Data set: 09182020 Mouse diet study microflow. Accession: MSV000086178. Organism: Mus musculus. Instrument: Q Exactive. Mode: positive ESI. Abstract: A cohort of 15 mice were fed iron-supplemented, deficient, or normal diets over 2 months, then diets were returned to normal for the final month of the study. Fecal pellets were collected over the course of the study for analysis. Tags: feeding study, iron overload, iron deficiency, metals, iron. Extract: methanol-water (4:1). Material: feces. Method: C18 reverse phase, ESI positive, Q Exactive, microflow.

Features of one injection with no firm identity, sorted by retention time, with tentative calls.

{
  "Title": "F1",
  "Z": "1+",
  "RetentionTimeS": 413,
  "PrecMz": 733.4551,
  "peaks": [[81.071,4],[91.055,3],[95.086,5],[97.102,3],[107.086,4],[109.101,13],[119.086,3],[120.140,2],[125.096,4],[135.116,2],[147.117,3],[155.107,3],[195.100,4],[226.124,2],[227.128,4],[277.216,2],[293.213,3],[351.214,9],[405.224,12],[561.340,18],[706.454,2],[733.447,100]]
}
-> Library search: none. Formula: undetermined. Low-mass fragments fit 155.107 C9H15O2+, 147.117 C11H15+, 125.096 C8H13O+, 119.086 C9H11+, 109.101 C8H13+, 107.086 C8H11+, 95.086 C7H11+, 91.055 C7H7+.

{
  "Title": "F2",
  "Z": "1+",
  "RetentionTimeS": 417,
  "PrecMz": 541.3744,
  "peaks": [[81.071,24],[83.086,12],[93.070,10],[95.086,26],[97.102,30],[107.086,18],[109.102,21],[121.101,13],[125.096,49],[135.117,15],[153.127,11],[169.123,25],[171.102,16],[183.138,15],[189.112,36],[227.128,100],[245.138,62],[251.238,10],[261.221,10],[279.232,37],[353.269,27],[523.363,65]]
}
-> Tentative composition C30H53O8+. (p = 0.56).
Peak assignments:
- m/z 81.071 C6H9+
- m/z 83.086 C6H11+
- m/z 93.070 C7H9+
- m/z 95.086 C7H11+
- m/z 97.102 C7H13+
- m/z 107.086 C8H11+
- m/z 109.102 C8H13+
- m/z 121.101 C9H13+
- m/z 125.096 C8H13O+
- m/z 135.117 C10H15+
- m/z 153.127 C10H17O+
- m/z 169.123 C10H17O2+
- m/z 171.102 C9H15O3+
- m/z 183.138 C11H19O2+
- m/z 189.112 C9H17O4+
- m/z 227.128 C12H19O4+
- m/z 245.138 C12H21O5+
- m/z 251.238 C17H31O+
- m/z 261.221 C18H29O+
- m/z 279.232 C18H31O2+
- m/z 353.269 C21H37O4+
- m/z 523.363 C30H51O7+

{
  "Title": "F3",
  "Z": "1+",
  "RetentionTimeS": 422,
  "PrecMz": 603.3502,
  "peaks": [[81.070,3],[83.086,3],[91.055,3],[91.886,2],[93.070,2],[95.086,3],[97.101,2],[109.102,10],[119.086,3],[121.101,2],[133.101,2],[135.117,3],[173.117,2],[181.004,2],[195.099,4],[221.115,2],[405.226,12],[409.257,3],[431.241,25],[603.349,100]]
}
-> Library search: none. Formula: undetermined. Low-mass fragments fit 135.117 C10H15+, 121.101 C9H13+, 119.086 C9H11+, 109.102 C8H13+, 97.101 C7H13+, 95.086 C7H11+, 93.070 C7H9+, 91.055 C7H7+, 83.086 C6H11+, 81.070 C6H9+.

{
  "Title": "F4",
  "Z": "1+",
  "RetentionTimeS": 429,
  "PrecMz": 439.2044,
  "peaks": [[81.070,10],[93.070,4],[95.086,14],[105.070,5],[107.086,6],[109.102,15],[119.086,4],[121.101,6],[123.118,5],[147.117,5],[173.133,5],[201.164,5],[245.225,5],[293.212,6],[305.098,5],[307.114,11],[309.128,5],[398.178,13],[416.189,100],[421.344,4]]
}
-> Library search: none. Formula: undetermined. Low-mass fragments fit 173.133 C13H17+, 121.101 C9H13+, 109.102 C8H13+, 107.086 C8H11+, 95.086 C7H11+, 81.070 C6H9+.

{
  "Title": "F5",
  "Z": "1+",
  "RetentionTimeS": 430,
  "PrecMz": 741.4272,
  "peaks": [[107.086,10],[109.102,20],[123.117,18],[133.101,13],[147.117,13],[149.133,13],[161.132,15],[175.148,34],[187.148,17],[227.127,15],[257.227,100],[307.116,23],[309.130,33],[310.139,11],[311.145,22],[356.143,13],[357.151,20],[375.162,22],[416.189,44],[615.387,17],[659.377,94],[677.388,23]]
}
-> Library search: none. Formula: undetermined. Low-mass fragments fit 149.133 C11H17+, 147.117 C11H15+, 133.101 C10H13+, 123.117 C9H15+, 109.102 C8H13+, 107.086 C8H11+.

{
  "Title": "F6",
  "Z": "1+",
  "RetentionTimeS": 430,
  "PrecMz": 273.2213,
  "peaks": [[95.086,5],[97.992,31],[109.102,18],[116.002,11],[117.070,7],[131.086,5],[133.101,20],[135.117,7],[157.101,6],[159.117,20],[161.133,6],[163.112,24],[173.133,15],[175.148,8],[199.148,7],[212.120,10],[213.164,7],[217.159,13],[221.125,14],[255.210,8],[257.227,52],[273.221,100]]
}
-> Composition C19H29O+; not identified further. (p = 1.00).
Peak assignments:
- m/z 95.086 C7H11+
- m/z 109.102 C8H13+
- m/z 117.070 C9H9+
- m/z 131.086 C10H11+
- m/z 133.101 C10H13+
- m/z 135.117 C10H15+
- m/z 157.101 C12H13+
- m/z 159.117 C12H15+
- m/z 161.133 C12H17+
- m/z 163.112 C11H15O+
- m/z 173.133 C13H17+
- m/z 175.148 C13H19+
- m/z 199.148 C15H19+
- m/z 213.164 C16H21+
- m/z 217.159 C15H21O+
- m/z 255.210 C19H27+
- m/z 273.221 precursor

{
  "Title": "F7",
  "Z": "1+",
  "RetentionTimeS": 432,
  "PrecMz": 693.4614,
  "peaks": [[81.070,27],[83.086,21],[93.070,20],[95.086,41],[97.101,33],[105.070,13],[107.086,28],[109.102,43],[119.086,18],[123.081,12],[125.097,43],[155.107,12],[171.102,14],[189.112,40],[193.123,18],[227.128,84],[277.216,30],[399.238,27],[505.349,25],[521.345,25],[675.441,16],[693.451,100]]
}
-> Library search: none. Formula: undetermined. Low-mass fragments fit 171.102 C9H15O3+, 155.107 C9H15O2+, 125.097 C8H13O+, 123.081 C8H11O+, 119.086 C9H11+, 109.102 C8H13+, 107.086 C8H11+, 105.070 C8H9+, 97.101 C7H13+, 95.086 C7H11+, 93.070 C7H9+, 83.086 C6H11+, 81.070 C6H9+.

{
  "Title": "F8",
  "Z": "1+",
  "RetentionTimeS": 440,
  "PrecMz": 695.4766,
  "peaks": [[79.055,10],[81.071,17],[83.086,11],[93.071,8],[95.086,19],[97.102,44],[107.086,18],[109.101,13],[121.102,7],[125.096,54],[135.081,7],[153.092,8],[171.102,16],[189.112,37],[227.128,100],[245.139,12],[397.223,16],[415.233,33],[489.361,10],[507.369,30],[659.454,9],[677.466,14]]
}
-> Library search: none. Formula: undetermined. Losses from the precursor: H2O to 677.466. Low-mass fragments fit 171.102 C9H15O3+, 153.092 C9H13O2+, 135.081 C9H11O+, 125.096 C8H13O+, 121.102 C9H13+, 109.101 C8H13+, 107.086 C8H11+, 97.102 C7H13+, 95.086 C7H11+, 83.086 C6H11+.
